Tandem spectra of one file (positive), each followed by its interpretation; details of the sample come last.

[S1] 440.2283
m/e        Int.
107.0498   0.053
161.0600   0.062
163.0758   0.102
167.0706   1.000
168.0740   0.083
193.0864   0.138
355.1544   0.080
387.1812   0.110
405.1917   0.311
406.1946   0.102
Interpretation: [M+NH4]+ of C22H30O8; best candidate, uncertain: 5,5'-Dimethoxysecoisolariciresinol, COc1cc(CC(CO)C(CO)Cc2cc(OC)c(O)c(OC)c2)cc(OC)c1O. Class: Dibenzylbutane lignans. (p = 0.52). RT = 10.7 min.
Assigned peaks: 405.1917: C22H29O7+ (loss of H2O + NH3); 387.1812: C22H27O6+ (loss of 2 H2O + NH3); 193.0864: C11H13O3+; 167.0706: C9H11O3+; 163.0758: C10H11O2+; 161.0600: C10H9O2+; 107.0498: C7H7O+
Ranked candidates for C22H30O8 [M+NH4]+: 5,5'-Dimethoxysecoisolariciresinol, COc1cc(CC(CO)C(CO)Cc2cc(OC)c(O)c(OC)c2)cc(OC)c1O, p=52%; other, p=48%

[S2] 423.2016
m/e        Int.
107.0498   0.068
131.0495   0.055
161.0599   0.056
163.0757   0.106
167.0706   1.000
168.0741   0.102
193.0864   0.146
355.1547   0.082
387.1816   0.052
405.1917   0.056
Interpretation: [M+H]+ of C22H30O8; best candidate, uncertain: 5,5'-Dimethoxysecoisolariciresinol, COc1cc(CC(CO)C(CO)Cc2cc(OC)c(O)c(OC)c2)cc(OC)c1O. Class: Dibenzylbutane lignans. (p = 0.57). RT = 10.7 min.
Assigned peaks: 405.1917: C22H29O7+ (loss of H2O); 387.1816: C22H27O6+ (loss of 2 H2O); 355.1547: C21H23O5+ (loss of CH8O3); 193.0864: C11H13O3+; 167.0706: C9H11O3+; 163.0757: C10H11O2+; 161.0599: C10H9O2+; 131.0495: C9H7O+; 107.0498: C7H7O+
Ranked candidates for C22H30O8 [M+H]+: 5,5'-Dimethoxysecoisolariciresinol, COc1cc(CC(CO)C(CO)Cc2cc(OC)c(O)c(OC)c2)cc(OC)c1O, p=57%; other, p=43%

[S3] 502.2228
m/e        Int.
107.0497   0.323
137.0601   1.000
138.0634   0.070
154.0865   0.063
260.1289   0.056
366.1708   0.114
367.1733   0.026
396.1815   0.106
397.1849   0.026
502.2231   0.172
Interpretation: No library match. Ranked ion formulas (unconfirmed): C30H32NO6+, score 0.87. If right, neutral C30H31NO6, [M+H]+. Assuming C30H32NO6+: main product ions: 396.1815 C23H26NO5+, 366.1708 C22H24NO4+, 260.1289 C15H18NO3+, 154.0865 C8H12NO2+, 137.0601 C8H9O2+, 107.0497 C7H7O+. RT = 10.7 min

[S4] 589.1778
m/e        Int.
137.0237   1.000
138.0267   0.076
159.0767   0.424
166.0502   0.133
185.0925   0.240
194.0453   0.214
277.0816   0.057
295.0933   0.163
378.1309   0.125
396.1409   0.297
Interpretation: C26H29N4O12+; most likely C26H28N4O12 as [M+H]+. No structure assigned. (p = 0.78). RT = 10.7 min.
Assigned peaks: 396.1409: C17H22N3O8+; 378.1309: C17H20N3O7+; 295.0933: C13H15N2O6+; 194.0453: C9H8NO4+; 185.0925: C8H13N2O3+; 166.0502: C8H8NO3+; 159.0767: C6H11N2O3+; 137.0237: C7H5O3+

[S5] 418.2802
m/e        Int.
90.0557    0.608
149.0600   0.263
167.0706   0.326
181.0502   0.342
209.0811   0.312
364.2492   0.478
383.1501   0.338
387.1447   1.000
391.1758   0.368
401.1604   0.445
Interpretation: The ion is C21H40NO7+. This scan alone may not settle the call. (p = 0.92). RT = 10.7 min.
Assigned peaks: 364.2492: C21H34NO4+ (loss of 3 H2O); 209.0811: C11H13O4+; 181.0502: C9H9O4+; 167.0706: C9H11O3+; 149.0600: C9H9O2+

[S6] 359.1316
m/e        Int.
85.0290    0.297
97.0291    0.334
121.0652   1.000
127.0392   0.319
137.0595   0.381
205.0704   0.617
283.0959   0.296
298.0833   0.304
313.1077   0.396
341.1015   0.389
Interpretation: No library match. No confident formula. Low-mass fragments fit 127.0392 C6H7O3+, 121.0652 C8H9O+, 97.0291 C5H5O2+, 85.0290 C4H5O2+. RT = 10.7 min

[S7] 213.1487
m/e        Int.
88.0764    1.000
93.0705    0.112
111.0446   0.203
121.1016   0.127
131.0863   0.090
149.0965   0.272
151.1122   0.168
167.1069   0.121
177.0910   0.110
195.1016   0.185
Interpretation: C12H21O3+; most likely C12H20O3 as [M+H]+. No structure assigned. RT = 10.7 min

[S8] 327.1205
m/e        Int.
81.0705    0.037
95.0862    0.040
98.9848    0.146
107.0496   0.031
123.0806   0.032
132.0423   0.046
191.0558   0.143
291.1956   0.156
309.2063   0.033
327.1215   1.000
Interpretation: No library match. No confident formula. Low-mass fragments fit 123.0806 C8H11O+, 107.0496 C7H7O+, 95.0862 C7H11+, 81.0705 C6H9+. RT = 10.7 min

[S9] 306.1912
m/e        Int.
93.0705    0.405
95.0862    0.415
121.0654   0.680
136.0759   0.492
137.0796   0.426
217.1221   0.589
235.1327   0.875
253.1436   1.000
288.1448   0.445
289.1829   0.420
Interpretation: Best ion formula, uncertain: C14H28NO6+. (p = 0.81). RT = 10.7 min.
Assigned peaks: 253.1436: C14H21O4+ (loss of 2 H2O + NH3); 121.0654: C8H9O+; 95.0862: C7H11+; 93.0705: C7H9+

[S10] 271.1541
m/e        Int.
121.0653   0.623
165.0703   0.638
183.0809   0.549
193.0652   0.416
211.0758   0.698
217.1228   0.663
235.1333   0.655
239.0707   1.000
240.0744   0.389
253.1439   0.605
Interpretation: C14H23O5+; most likely C14H22O5 as [M+H]+. No structure assigned. (p = 0.83). RT = 10.8 min.
Assigned peaks: 253.1439: C14H21O4+ (loss of H2O); 235.1333: C14H19O3+ (loss of 2 H2O); 217.1228: C14H17O2+ (loss of 3 H2O); 183.0809: C13H11O+ (loss of CH12O4); 121.0653: C8H9O+

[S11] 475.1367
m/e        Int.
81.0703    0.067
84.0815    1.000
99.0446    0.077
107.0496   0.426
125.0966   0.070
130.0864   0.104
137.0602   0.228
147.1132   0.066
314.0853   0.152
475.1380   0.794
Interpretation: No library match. No confident formula. Low-mass fragments fit 147.1132 C6H15N2O2+, 137.0602 C8H9O2+, 130.0864 C6H12NO2+, 125.0966 C8H13O+, 107.0496 C7H7O+, 99.0446 C5H7O2+, 84.0815 C5H10N+, 81.0703 C6H9+. RT = 10.8 min

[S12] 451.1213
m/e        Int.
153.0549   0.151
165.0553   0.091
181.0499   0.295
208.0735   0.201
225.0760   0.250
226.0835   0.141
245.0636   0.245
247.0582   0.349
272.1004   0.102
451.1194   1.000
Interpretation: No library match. No confident formula. Low-mass fragments fit 153.0549 C8H9O3+. RT = 10.8 min

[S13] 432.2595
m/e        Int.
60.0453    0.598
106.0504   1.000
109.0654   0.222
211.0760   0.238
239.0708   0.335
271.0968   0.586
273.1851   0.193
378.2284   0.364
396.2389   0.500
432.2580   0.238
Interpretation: C21H38NO8+; most likely C21H37NO8 as [M+H]+. No structure assigned. (p = 0.82). RT = 10.8 min.
Assigned peaks: 432.2580: C21H38NO8+ precursor; 396.2389: C21H34NO6+ (loss of 2 H2O); 378.2284: C21H32NO5+ (loss of 3 H2O); 273.1851: C18H25O2+; 211.0760: C14H11O2+; 109.0654: C7H9O+; 106.0504: C3H8NO3+; 60.0453: C2H6NO+

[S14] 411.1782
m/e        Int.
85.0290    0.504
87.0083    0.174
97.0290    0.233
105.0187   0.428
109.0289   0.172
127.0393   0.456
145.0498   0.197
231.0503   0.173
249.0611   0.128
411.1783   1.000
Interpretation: C19H32KO7+; most likely C19H32O7 as [M+K]+. No structure assigned. Another ion of the same compound would help confirm this. (p = 0.83). RT = 10.8 min.
Assigned peaks: 411.1783: C19H32KO7+ precursor; 231.0503: C9H11O7+; 145.0498: C6H9O4+; 127.0393: C6H7O3+; 109.0289: C6H5O2+; 105.0187: C3H5O4+; 97.0290: C5H5O2+; 87.0083: C3H3O3+; 85.0290: C4H5O2+

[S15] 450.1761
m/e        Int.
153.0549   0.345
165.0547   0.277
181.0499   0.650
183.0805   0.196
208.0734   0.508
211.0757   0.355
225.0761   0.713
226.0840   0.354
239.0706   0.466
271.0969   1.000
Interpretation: C22H28NO9+; most likely C22H24O9 as [M+NH4]+. No structure assigned. (p = 0.78). RT = 10.8 min.
Assigned peaks: 271.0969: C16H15O4+; 239.0706: C15H11O3+; 226.0840: C11H14O5+•; 225.0761: C11H13O5+; 211.0757: C14H11O2+; 208.0734: C11H12O4+•; 183.0805: C13H11O+; 181.0499: C9H9O4+; 165.0547: C9H9O3+; 153.0549: C8H9O3+

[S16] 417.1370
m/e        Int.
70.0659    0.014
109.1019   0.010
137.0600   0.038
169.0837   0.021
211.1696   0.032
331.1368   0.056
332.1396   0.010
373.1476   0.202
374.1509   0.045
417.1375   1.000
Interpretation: Best ion formula, uncertain: C16H26NaO11+. (p = 0.51). RT = 10.8 min.
Assigned peaks: 417.1375: C16H26NaO11+ precursor; 373.1476: C15H26NaO9+ (loss of CO2); 331.1368: C13H24NaO8+ (loss of C3H2O3); 211.1696: C13H23O2+; 169.0837: C7H14NaO3+; 137.0600: C8H9O2+; 109.1019: C8H13+

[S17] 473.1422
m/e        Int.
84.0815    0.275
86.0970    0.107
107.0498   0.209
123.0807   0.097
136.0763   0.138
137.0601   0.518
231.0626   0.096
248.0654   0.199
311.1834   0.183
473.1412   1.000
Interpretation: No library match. No confident formula. Low-mass fragments fit 136.0763 C8H10NO+, 123.0807 C8H11O+, 107.0498 C7H7O+, 86.0970 C5H12N+, 84.0815 C5H10N+. RT = 10.8 min

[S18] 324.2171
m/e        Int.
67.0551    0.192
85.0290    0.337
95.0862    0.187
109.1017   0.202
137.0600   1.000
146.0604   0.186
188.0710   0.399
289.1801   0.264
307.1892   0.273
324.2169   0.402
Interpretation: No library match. Ranked ion formulas (unconfirmed): C18H30NO4+, score 0.92. Assuming C18H30NO4+: peaks explained: 289.1801 C18H25O3+, 146.0604 C9H8NO+, 137.0600 C8H9O2+, 109.1017 C8H13+, 95.0862 C7H11+, 85.0290 C4H5O2+, 67.0551 C5H7+. Mass differences fit H2O + NH3 to 289.1801. RT = 10.8 min

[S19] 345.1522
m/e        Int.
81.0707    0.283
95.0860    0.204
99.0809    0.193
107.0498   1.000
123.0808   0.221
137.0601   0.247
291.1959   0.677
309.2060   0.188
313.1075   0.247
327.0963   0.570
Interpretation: C14H26NaO8+; most likely C14H26O8 as [M+Na]+. No structure assigned. (p = 0.81). RT = 10.8 min.
Assigned peaks: 137.0601: C8H9O2+; 123.0808: C8H11O+; 107.0498: C7H7O+; 99.0809: C6H11O+; 95.0860: C7H11+; 81.0707: C6H9+

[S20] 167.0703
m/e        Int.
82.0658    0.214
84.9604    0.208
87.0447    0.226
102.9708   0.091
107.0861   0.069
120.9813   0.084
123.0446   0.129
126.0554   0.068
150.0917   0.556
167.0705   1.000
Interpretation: The ion is C9H11O3+. RT = 10.8 min

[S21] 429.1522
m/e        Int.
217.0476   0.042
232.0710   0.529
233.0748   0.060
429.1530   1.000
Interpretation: [M+Na]+ of C21H26O8; best candidate, uncertain: COc1cc(C(O)C(CO)Oc2c(OC)cc(C=CCO)cc2OC)ccc1O. (p = 0.60). RT = 10.8 min.
Assigned peaks: 429.1530: C21H26NaO8+ precursor; 232.0710: C11H13NaO4+•; 217.0476: C10H10NaO4+
Ranked candidates for C21H26O8 [M+Na]+: COc1cc(C(O)C(CO)Oc2c(OC)cc(C=CCO)cc2OC)ccc1O, p=60%; COc1ccc(C(O)C(CO)Oc2c(OC)cc(C=CCO)cc2OC)cc1O, p=4%; other, p=36%

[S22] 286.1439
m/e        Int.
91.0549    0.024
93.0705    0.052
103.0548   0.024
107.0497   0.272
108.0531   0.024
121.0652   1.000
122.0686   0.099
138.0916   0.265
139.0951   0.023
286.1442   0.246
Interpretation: [M+H]+ of C17H19NO3, probably 3-(4-hydroxyphenyl)-N-[2-(4-hydroxyphenyl)ethyl]propanamide, O=C(CCc1ccc(O)cc1)NCCc1ccc(O)cc1. Class: Phenols. (p = 0.72). RT = 10.8 min.
Assigned peaks: 286.1442: C17H20NO3+ precursor; 138.0916: C8H12NO+ from *NCCc1ccc(O)cc1; 121.0652: C8H9O+ from *CCc1ccc(O)cc1; 107.0497: C7H7O+ hydroxybenzyl; 93.0705: C7H9+
Ranked candidates for C17H19NO3 [M+H]+: 3-(4-hydroxyphenyl)-N-[2-(4-hydroxyphenyl)ethyl]propanamide, O=C(CCc1ccc(O)cc1)NCCc1ccc(O)cc1, p=72%; other, p=28%

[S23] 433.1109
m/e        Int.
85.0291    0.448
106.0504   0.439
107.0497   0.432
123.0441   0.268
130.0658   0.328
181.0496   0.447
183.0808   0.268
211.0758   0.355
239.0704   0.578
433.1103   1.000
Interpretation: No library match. No confident formula. Low-mass fragments fit 130.0658 C9H8N+, 123.0441 C7H7O2+, 107.0497 C7H7O+, 106.0504 C3H8NO3+, 85.0291 C4H5O2+. RT = 10.9 min

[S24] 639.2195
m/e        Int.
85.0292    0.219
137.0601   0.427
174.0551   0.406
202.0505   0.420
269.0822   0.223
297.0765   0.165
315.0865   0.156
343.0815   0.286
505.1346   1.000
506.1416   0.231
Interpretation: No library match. No confident formula. Low-mass fragments fit 85.0292 C4H5O2+. RT = 10.9 min

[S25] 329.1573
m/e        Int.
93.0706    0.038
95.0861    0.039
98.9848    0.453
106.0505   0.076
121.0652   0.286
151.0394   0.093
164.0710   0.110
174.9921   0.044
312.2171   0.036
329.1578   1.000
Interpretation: Best ion formula, uncertain: C14H26NaO7+. (p = 0.65). RT = 10.9 min.
Assigned peaks: 329.1578: C14H26NaO7+ precursor; 151.0394: C8H7O3+; 121.0652: C8H9O+; 95.0861: C7H11+; 93.0706: C7H9+

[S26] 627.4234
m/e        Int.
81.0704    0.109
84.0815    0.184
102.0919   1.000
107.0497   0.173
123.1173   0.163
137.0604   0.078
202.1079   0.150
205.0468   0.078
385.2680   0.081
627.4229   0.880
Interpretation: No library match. No confident formula. Low-mass fragments fit 137.0604 C8H9O2+, 123.1173 C9H15+, 107.0497 C7H7O+, 102.0919 C5H12NO+, 84.0815 C5H10N+, 81.0704 C6H9+. RT = 10.9 min

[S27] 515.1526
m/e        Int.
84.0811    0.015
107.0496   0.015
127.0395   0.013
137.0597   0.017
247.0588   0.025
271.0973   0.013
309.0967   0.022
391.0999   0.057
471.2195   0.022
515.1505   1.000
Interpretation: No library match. No confident formula. Low-mass fragments fit 127.0395 C6H7O3+, 107.0496 C7H7O+, 84.0811 C5H10N+. RT = 10.9 min

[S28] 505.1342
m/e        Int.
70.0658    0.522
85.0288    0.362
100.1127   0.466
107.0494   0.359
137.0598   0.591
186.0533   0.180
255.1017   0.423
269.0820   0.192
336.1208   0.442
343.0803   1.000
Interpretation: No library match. No confident formula. Low-mass fragments fit 107.0494 C7H7O+, 100.1127 C6H14N+, 85.0288 C4H5O2+, 70.0658 C4H8N+. RT = 10.9 min

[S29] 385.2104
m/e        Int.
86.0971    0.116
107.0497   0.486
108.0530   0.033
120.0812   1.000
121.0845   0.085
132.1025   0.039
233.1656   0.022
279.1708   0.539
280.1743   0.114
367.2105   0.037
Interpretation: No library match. No confident formula. Low-mass fragments fit 120.0812 C8H10N+, 107.0497 C7H7O+, 86.0971 C5H12N+. RT = 10.9 min

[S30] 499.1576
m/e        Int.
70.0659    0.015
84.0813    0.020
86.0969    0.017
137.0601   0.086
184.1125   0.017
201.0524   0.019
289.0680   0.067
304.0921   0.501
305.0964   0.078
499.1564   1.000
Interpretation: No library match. No confident formula. RT = 10.9 min

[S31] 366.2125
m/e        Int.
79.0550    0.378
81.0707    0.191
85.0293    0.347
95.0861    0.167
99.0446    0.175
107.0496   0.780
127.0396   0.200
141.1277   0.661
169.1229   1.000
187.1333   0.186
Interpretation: Best ion formula, uncertain: C16H32NO8+. (p = 0.60). RT = 10.9 min.
Assigned peaks: 187.1333: C10H19O3+; 169.1229: C10H17O2+; 141.1277: C9H17O+; 127.0396: C6H7O3+; 107.0496: C7H7O+; 99.0446: C5H7O2+; 95.0861: C7H11+; 85.0293: C4H5O2+; 81.0707: C6H9+; 79.0550: C6H7+
Ranked candidates for C16H28O8 [M+NH4]+: Foeniculoside VIII, CC1(C)OC2(C)C(O)CC1CC2OC1OC(CO)C(O)C(O)C1O, p=12%; Foeniculoside V, CC12CCC(O)(CC1OC1OC(CO)C(O)C(O)C1O)C(C)(C)O2, p=7%; Foeniculoside VII, CC12CCC(OC3OC(CO)C(O)C(O)C3O)(CC1O)C(C)(C)O2, p=7%; CC(C)C12CC1C(C)(OOC1OC(CO)C(O)C(O)C1O)CC2O, p=5%; other, p=69%

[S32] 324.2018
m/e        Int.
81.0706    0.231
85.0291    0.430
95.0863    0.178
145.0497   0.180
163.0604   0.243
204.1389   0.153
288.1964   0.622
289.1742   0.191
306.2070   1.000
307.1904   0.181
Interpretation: C14H30NO7+; most likely C14H26O7 as [M+NH4]+. No structure assigned. (p = 0.92). RT = 10.9 min.
Assigned peaks: 204.1389: C13H18NO+; 163.0604: C6H11O5+; 145.0497: C6H9O4+; 95.0863: C7H11+; 85.0291: C4H5O2+; 81.0706: C6H9+

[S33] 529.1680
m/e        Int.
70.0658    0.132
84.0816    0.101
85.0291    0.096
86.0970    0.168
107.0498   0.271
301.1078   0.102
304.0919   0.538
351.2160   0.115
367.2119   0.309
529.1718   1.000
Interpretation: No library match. No confident formula. Low-mass fragments fit 107.0498 C7H7O+, 86.0970 C5H12N+, 85.0291 C4H5O2+, 70.0658 C4H8N+. RT = 10.9 min

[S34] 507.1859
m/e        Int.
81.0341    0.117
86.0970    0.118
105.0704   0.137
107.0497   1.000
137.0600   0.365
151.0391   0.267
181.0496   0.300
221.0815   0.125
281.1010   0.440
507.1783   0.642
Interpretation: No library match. No confident formula. Low-mass fragments fit 107.0497 C7H7O+, 105.0704 C8H9+, 86.0970 C5H12N+, 81.0341 C5H5O+. RT = 10.9 min

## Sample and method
Source: Cyrtopodium glutiniferum
Instrument: Q Exactive Plus
Preparation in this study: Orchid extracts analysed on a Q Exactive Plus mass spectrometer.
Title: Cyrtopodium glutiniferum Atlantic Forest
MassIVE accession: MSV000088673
